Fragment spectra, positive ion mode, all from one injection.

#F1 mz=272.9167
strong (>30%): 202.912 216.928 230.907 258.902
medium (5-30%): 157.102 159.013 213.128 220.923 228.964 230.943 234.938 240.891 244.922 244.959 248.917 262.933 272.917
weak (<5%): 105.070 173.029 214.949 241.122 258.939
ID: Likely inorganic or metal-containing ion. Estimated probability 0.80. tR 25.3 min.

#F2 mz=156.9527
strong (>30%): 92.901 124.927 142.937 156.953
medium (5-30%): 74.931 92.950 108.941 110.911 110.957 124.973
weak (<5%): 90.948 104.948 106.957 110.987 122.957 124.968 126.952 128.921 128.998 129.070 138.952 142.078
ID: Likely inorganic or metal-containing ion. Estimated probability 0.80. tR 25.3 min.

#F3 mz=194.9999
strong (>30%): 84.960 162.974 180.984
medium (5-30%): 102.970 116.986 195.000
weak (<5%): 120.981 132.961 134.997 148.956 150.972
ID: Likely inorganic or metal-containing ion. Estimated probability 0.80. tR 25.3 min.

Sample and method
MS platform: Q Exactive HF
Material: river surface water
Extract: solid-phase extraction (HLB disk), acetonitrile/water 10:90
Setting: river, Luxembourg monitoring
Method: LC-HRMS Q Exactive HF, positive mode
Project: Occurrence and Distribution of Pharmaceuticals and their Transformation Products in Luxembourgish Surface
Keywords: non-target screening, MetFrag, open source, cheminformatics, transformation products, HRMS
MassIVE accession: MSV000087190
